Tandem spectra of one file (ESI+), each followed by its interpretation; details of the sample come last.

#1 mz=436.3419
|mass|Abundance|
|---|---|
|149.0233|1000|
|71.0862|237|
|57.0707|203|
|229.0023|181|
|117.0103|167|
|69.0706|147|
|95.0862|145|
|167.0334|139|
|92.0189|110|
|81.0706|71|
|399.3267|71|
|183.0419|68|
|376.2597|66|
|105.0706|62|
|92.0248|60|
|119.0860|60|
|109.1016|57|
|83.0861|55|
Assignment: Likely formula C26H42O4 ([M+NH4]+, ion C26H46NO4+). Class: Benzene and substituted derivatives. Confidence 0.84. Retention 282 s.
Annotated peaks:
  57.0707: C4H9+
  69.0706: C5H9+
  71.0862: C5H11+
  81.0706: C6H9+
  83.0861: C6H11+
  95.0862: C7H11+
  105.0706: C8H9+
  109.1016: C8H13+
  119.0860: C9H11+
  149.0233: C8H5O3+

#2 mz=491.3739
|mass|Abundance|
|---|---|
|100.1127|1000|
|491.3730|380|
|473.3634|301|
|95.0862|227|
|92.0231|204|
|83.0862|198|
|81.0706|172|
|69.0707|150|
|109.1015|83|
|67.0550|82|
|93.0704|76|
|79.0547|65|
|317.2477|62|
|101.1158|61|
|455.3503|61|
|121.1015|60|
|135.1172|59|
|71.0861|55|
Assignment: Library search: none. Formula: undetermined. By mass alone: 135.1172 C10H15+, 121.1015 C9H13+, 109.1015 C8H13+, 100.1127 C6H14N+, 95.0862 C7H11+, 93.0704 C7H9+, 83.0862 C6H11+, 81.0706 C6H9+, 79.0547 C6H7+, 71.0861 C5H11+, 67.0550 C5H7+. Retention 283 s.

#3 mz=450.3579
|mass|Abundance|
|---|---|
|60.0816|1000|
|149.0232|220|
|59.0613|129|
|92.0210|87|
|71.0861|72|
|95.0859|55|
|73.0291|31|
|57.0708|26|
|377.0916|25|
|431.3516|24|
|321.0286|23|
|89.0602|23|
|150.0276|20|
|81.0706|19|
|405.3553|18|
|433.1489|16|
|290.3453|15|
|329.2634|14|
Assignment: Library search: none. Formula: undetermined. By mass alone: 95.0859 C7H11+, 71.0861 C5H11+. Retention 287 s.

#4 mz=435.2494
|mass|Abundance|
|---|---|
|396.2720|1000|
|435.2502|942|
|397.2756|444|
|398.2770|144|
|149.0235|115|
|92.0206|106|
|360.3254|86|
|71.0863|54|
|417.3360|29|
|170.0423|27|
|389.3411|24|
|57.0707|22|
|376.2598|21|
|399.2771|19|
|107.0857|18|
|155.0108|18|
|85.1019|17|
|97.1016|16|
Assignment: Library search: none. Formula: undetermined. By mass alone: 149.0235 C8H5O3+, 71.0863 C5H11+. Retention 288 s.

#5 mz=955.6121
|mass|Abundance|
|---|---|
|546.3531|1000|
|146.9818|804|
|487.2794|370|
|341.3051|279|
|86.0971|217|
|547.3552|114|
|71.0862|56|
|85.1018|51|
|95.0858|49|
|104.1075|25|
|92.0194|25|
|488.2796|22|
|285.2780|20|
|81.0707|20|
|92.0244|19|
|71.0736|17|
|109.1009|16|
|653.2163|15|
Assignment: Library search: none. Formula: undetermined. By mass alone: 86.0971 C5H12N+, 85.1018 C6H13+, 71.0862 C5H11+. Retention 288 s.

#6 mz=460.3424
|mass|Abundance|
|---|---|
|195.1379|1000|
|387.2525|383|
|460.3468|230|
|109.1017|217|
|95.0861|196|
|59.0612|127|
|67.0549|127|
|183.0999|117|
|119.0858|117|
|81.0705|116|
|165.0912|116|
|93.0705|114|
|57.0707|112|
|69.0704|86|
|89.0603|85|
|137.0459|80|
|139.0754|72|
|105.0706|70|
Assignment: Likely formula C28H42O4 ([M+NH4]+, ion C28H46NO4+). Confidence 0.77. Retention 288 s.
Annotated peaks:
  57.0707: C4H9+
  67.0549: C5H7+
  69.0704: C5H9+
  81.0705: C6H9+
  93.0705: C7H9+
  95.0861: C7H11+
  105.0706: C8H9+
  109.1017: C8H13+
  119.0858: C9H11+
  139.0754: C8H11O2+
  165.0912: C10H13O2+
  195.1379: C12H19O2+
  460.3468: C28H46NO4+ precursor

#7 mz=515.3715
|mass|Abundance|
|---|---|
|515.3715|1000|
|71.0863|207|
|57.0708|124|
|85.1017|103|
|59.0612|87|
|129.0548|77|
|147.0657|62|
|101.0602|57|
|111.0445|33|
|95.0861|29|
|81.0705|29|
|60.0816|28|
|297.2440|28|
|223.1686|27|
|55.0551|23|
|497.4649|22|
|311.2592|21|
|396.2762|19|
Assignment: Ion formula probably C30H52NaO5+. This ion alone may not settle the call. Confidence 0.71. Retention 290 s.
Annotated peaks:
  55.0551: C4H7+
  57.0708: C4H9+
  71.0863: C5H11+
  81.0705: C6H9+
  85.1017: C6H13+
  95.0861: C7H11+
  101.0602: C5H9O2+
  111.0445: C6H7O2+
  129.0548: C6H9O3+
  147.0657: C6H11O4+
  223.1686: C12H24NaO2+
  297.2440: C18H33O3+
  311.2592: C19H35O3+
  515.3715: C30H52NaO5+ precursor

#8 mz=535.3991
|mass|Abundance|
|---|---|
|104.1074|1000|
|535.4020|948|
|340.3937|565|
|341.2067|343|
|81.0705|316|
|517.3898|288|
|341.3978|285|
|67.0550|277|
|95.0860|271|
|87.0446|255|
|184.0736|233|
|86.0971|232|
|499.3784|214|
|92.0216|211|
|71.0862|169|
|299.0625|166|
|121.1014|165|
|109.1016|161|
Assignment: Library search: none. Formula: undetermined. Precursor loses H2O to 517.3898. By mass alone: 121.1014 C9H13+, 109.1016 C8H13+, 104.1074 C5H14NO+, 95.0860 C7H11+, 87.0446 C4H7O2+, 86.0971 C5H12N+, 81.0705 C6H9+, 71.0862 C5H11+, 67.0550 C5H7+. Retention 292 s.

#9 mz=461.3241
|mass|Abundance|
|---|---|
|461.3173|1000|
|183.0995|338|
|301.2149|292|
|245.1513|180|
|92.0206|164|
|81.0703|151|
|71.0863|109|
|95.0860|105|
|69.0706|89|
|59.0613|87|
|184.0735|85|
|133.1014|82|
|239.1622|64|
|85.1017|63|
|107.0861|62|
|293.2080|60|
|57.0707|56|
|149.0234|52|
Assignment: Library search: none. Formula: undetermined. By mass alone: 133.1014 C10H13+, 107.0861 C8H11+, 95.0860 C7H11+, 85.1017 C6H13+, 81.0703 C6H9+, 71.0863 C5H11+, 69.0706 C5H9+. Retention 293 s.

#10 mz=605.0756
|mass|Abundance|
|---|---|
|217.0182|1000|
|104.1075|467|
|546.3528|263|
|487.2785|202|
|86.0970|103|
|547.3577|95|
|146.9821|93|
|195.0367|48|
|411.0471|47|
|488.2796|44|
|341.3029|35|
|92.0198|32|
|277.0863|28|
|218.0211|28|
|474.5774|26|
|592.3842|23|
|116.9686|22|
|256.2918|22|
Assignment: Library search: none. Formula: undetermined. By mass alone: 104.1075 C5H14NO+, 86.0970 C5H12N+. Retention 293 s.

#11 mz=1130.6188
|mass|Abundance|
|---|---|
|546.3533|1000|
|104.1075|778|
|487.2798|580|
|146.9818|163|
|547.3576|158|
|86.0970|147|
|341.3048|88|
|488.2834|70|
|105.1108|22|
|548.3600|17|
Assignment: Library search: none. Formula: undetermined. By mass alone: 104.1075 C5H14NO+, 86.0970 C5H12N+. Retention 307 s.

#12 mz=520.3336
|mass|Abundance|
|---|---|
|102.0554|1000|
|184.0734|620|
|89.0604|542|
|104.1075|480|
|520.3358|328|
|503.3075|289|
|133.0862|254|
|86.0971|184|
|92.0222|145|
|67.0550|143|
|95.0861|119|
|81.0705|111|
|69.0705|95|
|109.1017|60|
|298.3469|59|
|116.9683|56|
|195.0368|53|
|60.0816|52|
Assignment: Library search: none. Formula: undetermined. By mass alone: 133.0862 C6H13O3+, 109.1017 C8H13+, 104.1075 C5H14NO+, 102.0554 C4H8NO2+, 95.0861 C7H11+, 89.0604 C4H9O2+, 86.0971 C5H12N+, 81.0705 C6H9+, 69.0705 C5H9+, 67.0550 C5H7+. Retention 308 s.

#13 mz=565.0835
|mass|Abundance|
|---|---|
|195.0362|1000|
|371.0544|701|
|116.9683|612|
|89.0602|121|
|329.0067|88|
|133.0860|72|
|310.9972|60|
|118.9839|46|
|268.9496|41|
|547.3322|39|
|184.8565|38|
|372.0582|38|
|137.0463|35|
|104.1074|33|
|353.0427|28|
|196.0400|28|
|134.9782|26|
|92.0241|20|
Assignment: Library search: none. Formula: undetermined. By mass alone: 133.0860 C6H13O3+, 89.0602 C4H9O2+. Retention 310 s.

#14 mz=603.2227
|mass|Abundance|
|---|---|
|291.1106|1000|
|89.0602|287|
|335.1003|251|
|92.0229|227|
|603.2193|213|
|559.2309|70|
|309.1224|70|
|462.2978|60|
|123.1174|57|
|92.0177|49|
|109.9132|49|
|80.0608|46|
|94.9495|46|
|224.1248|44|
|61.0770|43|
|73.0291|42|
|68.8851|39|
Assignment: Ion formula probably C33H32N4NaO6+. This ion alone may not settle the call. Confidence 0.65. Retention 310 s.
Annotated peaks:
  61.0770: C2H9N2+
  73.0291: C3H5O2+
  123.1174: C9H15+
  224.1248: C7H18N3O5+
  309.1224: C16H18N2NaO3+
  335.1003: C14H15N4O6+
  603.2193: C33H32N4NaO6+ precursor

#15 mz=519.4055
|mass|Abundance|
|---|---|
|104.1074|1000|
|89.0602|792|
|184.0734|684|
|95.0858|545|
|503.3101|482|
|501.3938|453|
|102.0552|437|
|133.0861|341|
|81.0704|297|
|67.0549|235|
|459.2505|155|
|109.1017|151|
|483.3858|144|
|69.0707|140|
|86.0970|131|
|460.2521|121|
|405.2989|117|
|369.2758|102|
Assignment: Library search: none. Formula: undetermined. Precursor loses 2 H2O to 483.3858. By mass alone: 133.0861 C6H13O3+, 109.1017 C8H13+, 104.1074 C5H14NO+, 102.0552 C4H8NO2+, 95.0858 C7H11+, 89.0602 C4H9O2+, 86.0970 C5H12N+, 81.0704 C6H9+, 69.0707 C5H9+, 67.0549 C5H7+. Retention 310 s.

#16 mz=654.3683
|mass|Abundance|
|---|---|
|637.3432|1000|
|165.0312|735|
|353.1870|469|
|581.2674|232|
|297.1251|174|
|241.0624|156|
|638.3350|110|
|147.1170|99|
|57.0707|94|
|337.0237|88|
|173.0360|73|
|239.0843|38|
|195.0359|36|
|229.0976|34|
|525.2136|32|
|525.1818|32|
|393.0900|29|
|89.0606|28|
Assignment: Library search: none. Formula: undetermined. Precursor loses NH3 to 637.3432. By mass alone: 147.1170 C11H15+. Retention 311 s.

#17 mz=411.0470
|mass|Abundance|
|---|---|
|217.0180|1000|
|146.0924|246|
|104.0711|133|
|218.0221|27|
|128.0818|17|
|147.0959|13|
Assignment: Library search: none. Ranked ion formulas (unconfirmed): C11H17N4O9P2+ (score 0.26, explains 73%). By mass alone: 104.0711 C4H10NO2+. Retention 313 s.

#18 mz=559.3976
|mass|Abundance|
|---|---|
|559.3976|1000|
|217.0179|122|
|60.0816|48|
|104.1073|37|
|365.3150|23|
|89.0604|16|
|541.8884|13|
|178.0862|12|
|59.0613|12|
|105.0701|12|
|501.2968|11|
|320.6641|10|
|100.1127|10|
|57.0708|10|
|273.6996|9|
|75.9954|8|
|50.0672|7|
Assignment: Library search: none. Formula: undetermined. By mass alone: 105.0701 C8H9+, 104.1073 C5H14NO+, 100.1127 C6H14N+, 89.0604 C4H9O2+. Retention 316 s.

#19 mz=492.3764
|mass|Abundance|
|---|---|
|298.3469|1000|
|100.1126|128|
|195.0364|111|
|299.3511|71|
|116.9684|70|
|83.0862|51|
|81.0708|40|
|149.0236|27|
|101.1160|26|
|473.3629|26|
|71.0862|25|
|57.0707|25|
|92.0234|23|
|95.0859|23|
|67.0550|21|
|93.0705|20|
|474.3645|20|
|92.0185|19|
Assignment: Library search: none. Formula: undetermined. By mass alone: 100.1126 C6H14N+, 83.0862 C6H11+. Retention 319 s.

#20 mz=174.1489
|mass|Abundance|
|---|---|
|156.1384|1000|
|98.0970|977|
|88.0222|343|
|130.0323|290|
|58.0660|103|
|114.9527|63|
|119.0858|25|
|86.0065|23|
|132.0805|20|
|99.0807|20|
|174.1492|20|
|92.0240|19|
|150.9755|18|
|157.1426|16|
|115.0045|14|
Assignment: The ion is C9H20NO2+. Confidence 1.00. Retention 320 s.
Structure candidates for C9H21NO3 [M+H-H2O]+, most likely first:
  0.30 Triisopropanolamine, CC(O)CN(CC(C)O)CC(C)O
  0.70 not listed
Annotated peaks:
  58.0660: C3H8N+
  98.0970: C6H12N+
  156.1384: C9H18NO+
  174.1492: C9H20NO2+ precursor

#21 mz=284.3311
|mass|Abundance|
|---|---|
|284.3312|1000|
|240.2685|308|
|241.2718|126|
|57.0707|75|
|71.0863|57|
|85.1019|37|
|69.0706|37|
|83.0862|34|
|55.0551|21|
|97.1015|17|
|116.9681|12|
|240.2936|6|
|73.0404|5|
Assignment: The ion is C19H42N+. Retention 322 s.

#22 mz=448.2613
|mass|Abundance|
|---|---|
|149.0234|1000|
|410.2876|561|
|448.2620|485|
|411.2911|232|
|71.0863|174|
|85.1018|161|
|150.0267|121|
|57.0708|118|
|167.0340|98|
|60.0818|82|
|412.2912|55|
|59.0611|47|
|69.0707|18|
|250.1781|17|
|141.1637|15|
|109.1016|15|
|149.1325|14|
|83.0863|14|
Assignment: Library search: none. Formula: undetermined. By mass alone: 149.0234 C8H5O3+, 85.1018 C6H13+, 71.0863 C5H11+. Retention 325 s.

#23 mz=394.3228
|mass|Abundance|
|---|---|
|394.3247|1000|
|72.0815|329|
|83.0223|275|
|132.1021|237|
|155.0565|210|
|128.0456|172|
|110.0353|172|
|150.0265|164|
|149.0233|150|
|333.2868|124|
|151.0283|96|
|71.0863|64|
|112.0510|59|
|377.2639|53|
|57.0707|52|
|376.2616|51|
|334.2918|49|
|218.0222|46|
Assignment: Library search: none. Formula: undetermined. By mass alone: 132.1021 C6H14NO2+, 112.0510 C4H6N3O+, 110.0353 C4H4N3O+, 72.0815 C4H10N+, 71.0863 C5H11+. Retention 328 s.

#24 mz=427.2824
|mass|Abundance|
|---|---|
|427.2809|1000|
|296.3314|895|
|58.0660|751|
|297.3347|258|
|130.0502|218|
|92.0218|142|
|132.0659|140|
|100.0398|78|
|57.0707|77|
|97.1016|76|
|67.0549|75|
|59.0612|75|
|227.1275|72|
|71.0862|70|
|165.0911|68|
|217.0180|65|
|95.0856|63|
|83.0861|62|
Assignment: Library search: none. Formula: undetermined. By mass alone: 132.0659 C5H10NO3+, 130.0502 C5H8NO3+, 100.0398 C4H6NO2+, 97.1016 C7H13+, 95.0856 C7H11+, 83.0861 C6H11+, 71.0862 C5H11+, 67.0549 C5H7+. Retention 328 s.

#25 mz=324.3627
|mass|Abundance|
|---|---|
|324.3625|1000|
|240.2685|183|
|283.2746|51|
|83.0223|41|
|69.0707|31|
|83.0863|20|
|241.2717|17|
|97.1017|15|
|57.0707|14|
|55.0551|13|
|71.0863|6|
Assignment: Likely formula C22H45N ([M+H]+, ion C22H46N+). Confidence 0.70. Retention 332 s.
Annotated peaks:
  55.0551: C4H7+
  57.0707: C4H9+
  69.0707: C5H9+
  83.0863: C6H11+
  97.1017: C7H13+
  240.2685: C16H34N+
  324.3625: C22H46N+ precursor

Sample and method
Source: Homo sapiens
Instrument: Q-Exactive MS
Study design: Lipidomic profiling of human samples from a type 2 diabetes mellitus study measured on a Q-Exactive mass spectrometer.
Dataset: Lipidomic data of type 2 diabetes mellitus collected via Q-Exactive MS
